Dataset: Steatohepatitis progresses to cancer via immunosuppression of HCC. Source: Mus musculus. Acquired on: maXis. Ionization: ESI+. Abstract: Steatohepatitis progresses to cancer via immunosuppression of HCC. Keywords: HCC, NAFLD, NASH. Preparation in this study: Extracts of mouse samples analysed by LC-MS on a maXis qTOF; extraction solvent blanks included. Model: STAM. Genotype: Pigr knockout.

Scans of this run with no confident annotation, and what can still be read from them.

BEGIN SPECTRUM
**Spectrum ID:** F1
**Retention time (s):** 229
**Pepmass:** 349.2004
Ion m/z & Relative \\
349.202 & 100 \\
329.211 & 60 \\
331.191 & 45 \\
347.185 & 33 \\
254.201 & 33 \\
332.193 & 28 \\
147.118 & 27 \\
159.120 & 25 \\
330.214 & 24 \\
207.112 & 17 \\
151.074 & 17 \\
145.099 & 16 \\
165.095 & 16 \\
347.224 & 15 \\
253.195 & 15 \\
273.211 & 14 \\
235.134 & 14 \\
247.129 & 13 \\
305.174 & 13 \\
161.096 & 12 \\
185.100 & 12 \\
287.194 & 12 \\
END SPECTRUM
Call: Ion formula probably C20H29O5+.

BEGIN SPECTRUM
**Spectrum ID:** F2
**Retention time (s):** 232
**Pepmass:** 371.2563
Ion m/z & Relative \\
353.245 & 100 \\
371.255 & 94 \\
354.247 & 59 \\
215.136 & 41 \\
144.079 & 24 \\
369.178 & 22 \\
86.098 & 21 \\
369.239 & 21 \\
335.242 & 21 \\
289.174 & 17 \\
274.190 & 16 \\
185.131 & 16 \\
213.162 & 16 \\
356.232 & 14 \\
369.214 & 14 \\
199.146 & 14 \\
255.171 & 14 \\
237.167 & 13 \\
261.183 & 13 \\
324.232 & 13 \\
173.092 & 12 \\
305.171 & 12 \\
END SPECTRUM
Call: Losses from the precursor: H2O to 353.245. By mass alone: 86.098 C5H12N+. Often a marker: 86.098 (leucine or isoleucine immonium); isomers are possible. Formula: undetermined. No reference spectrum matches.

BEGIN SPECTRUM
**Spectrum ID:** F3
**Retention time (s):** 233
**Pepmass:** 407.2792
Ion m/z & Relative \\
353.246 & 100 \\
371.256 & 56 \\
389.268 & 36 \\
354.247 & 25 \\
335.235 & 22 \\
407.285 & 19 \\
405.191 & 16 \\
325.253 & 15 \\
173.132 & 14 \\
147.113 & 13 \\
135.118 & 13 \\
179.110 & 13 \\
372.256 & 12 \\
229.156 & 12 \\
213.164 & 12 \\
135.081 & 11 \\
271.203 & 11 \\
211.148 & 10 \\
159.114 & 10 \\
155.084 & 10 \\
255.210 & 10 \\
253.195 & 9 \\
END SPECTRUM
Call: Likely formula C24H38O5 ([M+H]+, ion C24H39O5+). (p = 0.84).
Assigned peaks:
  135.081 C9H11O+
  155.084 C12H11+
  173.132 C13H17+
  211.148 C16H19+
  213.164 C16H21+
  255.210 C19H27+
  271.203 C19H27O+
  325.253 C23H33O+ loss of CH6O4
  335.235 C24H31O+ loss of H8O4
  353.246 C24H33O2+ loss of 3 H2O
  371.256 C24H35O3+ loss of 2 H2O
  389.268 C24H37O4+ loss of H2O

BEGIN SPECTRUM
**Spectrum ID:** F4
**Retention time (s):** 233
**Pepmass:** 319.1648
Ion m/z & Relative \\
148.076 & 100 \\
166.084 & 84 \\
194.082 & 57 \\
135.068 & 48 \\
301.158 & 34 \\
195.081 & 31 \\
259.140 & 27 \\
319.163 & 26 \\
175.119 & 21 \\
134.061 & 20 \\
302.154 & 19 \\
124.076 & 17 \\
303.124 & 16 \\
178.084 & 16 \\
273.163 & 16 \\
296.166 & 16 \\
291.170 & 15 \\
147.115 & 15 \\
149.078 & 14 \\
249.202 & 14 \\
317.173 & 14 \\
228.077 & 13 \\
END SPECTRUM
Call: Likely formula C17H22N2O4 ([M+H]+, ion C17H23N2O4+). (p = 0.83).
Assigned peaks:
  124.076 C7H10NO+
  134.061 C8H8NO+
  147.115 C11H15+
  148.076 C9H10NO+
  178.084 C10H12NO2+
  194.082 C10H12NO3+
  195.081 C14H11O+
  291.170 C16H23N2O3+ loss of CO
  319.163 C17H23N2O4+ precursor
Structure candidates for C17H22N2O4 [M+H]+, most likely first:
  CCc1c(Cc2[nH]c(C(=O)O)c(C)c2CC)[nH]c(C(=O)O)c1C (21%)
  other (79%)

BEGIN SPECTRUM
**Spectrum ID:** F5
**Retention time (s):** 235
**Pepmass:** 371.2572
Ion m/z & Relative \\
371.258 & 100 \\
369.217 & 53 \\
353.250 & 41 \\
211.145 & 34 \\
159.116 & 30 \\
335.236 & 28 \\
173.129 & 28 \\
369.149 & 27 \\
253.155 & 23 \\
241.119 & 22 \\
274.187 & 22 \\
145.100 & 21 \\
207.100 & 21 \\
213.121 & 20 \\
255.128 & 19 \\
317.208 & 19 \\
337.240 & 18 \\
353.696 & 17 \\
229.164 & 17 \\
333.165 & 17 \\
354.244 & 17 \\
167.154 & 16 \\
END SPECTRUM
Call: Ion formula probably C24H35O3+. Some main peaks are unassigned, so the spectrum may be mixed.

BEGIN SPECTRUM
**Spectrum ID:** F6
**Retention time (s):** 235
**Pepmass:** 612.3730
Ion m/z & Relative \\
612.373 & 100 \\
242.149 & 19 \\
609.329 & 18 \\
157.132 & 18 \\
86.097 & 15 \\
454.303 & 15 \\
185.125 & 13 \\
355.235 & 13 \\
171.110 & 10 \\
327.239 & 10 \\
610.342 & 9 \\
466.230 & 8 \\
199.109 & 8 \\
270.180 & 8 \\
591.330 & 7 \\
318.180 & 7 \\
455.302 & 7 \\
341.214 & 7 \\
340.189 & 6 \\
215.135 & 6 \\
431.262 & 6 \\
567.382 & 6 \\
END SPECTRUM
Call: By mass alone: 86.097 C5H12N+. Often a marker: 86.097 (leucine or isoleucine immonium); isomers are possible. Formula: undetermined. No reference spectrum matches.

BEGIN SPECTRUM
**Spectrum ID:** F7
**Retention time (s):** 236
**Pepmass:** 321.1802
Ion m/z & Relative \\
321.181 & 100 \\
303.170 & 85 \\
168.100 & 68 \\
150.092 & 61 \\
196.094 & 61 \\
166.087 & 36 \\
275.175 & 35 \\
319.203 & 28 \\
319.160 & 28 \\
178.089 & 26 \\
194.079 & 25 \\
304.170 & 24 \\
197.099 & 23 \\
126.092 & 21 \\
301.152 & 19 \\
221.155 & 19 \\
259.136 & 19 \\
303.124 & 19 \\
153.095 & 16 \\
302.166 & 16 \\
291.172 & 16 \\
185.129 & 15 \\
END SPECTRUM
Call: Likely formula C17H24N2O4 ([M+H]+, ion C17H25N2O4+).

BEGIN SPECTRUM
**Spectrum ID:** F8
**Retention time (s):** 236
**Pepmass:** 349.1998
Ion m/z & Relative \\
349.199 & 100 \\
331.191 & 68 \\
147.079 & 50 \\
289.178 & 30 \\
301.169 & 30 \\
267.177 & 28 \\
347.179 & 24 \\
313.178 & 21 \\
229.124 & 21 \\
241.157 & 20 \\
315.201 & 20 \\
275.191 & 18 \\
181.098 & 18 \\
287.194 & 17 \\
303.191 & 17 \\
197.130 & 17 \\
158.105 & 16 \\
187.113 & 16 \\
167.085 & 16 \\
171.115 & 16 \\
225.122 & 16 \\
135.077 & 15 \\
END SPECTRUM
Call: Ion formula C20H29O5+; adduct and structure open. Some main peaks are unassigned, so the spectrum may be mixed.
